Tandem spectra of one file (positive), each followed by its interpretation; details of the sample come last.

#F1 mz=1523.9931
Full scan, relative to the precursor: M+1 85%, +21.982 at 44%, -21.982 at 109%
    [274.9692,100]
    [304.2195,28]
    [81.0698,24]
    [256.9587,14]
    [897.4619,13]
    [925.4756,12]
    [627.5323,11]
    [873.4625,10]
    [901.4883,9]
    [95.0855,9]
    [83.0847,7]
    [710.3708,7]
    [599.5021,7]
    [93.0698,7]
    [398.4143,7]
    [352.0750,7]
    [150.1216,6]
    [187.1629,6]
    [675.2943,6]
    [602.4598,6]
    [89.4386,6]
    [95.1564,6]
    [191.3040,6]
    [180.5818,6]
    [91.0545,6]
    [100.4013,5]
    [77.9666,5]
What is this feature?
Likely the lipid CL 76:10 (C85H146O17P2, [M+Na]+). Another ion of the same compound would help confirm this. Estimated probability 0.73. RT 550 s. Energy setting: 30.
Peak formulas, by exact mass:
- 81.0698 C6H9+
- 83.0847 C6H11+
- 91.0545 C7H7+
- 93.0698 C7H9+
- 95.0855 C7H11+
- 256.9587 C3H8NaO8P2+
- 274.9692 C3H10NaO9P2+
- 304.2195 C23H28+•

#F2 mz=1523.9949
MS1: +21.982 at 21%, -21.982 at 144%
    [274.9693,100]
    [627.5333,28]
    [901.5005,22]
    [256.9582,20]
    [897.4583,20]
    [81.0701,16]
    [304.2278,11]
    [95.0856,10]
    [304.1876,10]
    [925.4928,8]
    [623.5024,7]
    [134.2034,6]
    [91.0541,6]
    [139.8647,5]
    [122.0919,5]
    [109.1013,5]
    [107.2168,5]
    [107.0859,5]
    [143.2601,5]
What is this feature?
Likely the lipid CL 76:10 (C85H146O17P2, [M+Na]+). Another ion of the same compound would help confirm this. Estimated probability 0.71. RT 552 s. Energy setting: 30.
Peak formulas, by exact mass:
- 81.0701 C6H9+
- 91.0541 C7H7+
- 95.0856 C7H11+
- 107.0859 C8H11+
- 109.1013 C8H13+
- 256.9582 C3H8NaO8P2+
- 274.9693 C3H10NaO9P2+

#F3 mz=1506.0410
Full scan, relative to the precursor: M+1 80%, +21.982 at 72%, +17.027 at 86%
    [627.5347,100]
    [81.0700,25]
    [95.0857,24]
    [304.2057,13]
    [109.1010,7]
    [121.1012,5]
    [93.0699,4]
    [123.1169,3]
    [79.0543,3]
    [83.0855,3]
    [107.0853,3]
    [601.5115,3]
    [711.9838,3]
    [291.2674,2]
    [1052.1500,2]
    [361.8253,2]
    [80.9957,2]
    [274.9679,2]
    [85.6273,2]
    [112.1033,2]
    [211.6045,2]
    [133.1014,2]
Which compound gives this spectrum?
Best ion formula, uncertain: C85H151O17P2+. Much of the strong signal is not assigned to this ion. RT 577 s. Energy setting: 30.

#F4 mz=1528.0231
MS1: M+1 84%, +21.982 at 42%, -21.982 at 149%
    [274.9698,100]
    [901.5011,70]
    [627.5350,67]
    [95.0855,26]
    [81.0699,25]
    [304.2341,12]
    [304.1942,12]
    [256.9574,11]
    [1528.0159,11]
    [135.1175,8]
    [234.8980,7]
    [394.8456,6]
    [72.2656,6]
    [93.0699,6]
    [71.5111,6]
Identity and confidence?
Likely the lipid CL 76:8 (C85H150O17P2, [M+Na]+). Estimated probability 0.74. RT 578 s. Energy setting: 30.
Peak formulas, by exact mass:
- 81.0699 C6H9+
- 93.0699 C7H9+
- 95.0855 C7H11+
- 135.1175 C10H15+
- 256.9574 C3H8NaO8P2+
- 274.9698 C3H10NaO9P2+
- 1528.0159 C85H150NaO17P2+ precursor

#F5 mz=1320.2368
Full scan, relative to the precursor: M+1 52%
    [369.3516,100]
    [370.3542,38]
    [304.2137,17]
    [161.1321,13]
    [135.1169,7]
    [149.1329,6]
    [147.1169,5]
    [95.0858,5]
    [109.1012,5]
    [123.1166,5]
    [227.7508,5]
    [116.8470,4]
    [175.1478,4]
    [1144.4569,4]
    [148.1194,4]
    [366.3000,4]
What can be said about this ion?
Small ions: 161.1321 C12H17+, 149.1329 C11H17+, 147.1169 C11H15+, 135.1169 C10H15+. No confident formula. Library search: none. RT 645 s. Energy setting: 30.

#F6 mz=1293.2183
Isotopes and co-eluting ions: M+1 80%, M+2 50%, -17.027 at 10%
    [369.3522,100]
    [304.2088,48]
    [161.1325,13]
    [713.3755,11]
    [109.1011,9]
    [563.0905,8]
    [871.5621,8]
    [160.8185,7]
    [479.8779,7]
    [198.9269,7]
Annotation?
Small ions: 161.1325 C12H17+, 109.1011 C8H13+. No confident formula. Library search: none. RT 645 s. Energy setting: 30.

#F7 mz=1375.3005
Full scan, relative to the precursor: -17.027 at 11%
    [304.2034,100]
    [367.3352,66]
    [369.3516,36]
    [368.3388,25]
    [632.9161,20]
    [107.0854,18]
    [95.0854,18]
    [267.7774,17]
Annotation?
Small ions: 107.0854 C8H11+, 95.0854 C7H11+. No confident formula. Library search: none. RT 673 s. Energy setting: 30.

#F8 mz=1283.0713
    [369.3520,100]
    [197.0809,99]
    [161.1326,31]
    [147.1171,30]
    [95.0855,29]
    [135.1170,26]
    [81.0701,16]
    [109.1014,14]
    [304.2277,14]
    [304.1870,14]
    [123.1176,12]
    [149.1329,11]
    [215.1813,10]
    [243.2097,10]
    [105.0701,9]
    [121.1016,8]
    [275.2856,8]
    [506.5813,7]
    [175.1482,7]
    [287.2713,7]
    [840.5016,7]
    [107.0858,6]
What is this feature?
Small ions: 161.1326 C12H17+, 149.1329 C11H17+, 147.1171 C11H15+, 135.1170 C10H15+, 121.1016 C9H13+, 109.1014 C8H13+, 107.0858 C8H11+, 105.0701 C8H9+, 95.0855 C7H11+, 81.0701 C6H9+. No confident formula. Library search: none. RT 716 s. Energy setting: 30.

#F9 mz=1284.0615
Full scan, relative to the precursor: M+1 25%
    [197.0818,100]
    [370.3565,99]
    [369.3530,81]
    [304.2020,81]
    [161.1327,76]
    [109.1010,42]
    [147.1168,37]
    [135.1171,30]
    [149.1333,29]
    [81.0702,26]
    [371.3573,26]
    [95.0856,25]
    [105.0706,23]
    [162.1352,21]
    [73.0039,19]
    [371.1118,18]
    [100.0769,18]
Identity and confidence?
Small ions: 161.1327 C12H17+, 147.1168 C11H15+, 135.1171 C10H15+, 109.1010 C8H13+, 105.0706 C8H9+, 95.0856 C7H11+, 81.0702 C6H9+. No confident formula. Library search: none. RT 724 s. Energy setting: 30.

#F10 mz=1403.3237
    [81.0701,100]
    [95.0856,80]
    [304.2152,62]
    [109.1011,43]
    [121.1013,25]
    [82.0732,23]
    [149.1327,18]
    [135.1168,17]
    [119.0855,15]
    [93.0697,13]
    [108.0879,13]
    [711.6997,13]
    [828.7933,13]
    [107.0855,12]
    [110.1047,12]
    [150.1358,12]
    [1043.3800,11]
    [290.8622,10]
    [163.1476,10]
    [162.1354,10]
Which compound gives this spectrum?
Small ions: 163.1476 C12H19+, 149.1327 C11H17+, 135.1168 C10H15+, 121.1013 C9H13+, 119.0855 C9H11+, 109.1011 C8H13+, 107.0855 C8H11+, 95.0856 C7H11+, 93.0697 C7H9+, 81.0701 C6H9+. No confident formula. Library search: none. RT 736 s. Energy setting: 30.

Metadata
Organism: Homo sapiens
Mass spectrometer: Thermo Q Exactive HF hybrid Orbitrap
Material: iPSC-derived cardiomyocytes
Genotype: wild type
Method: reversed phase C18, positive mode
Mass range: highmz
Treatment: fatty acid supplementation
Time: 12 days
Data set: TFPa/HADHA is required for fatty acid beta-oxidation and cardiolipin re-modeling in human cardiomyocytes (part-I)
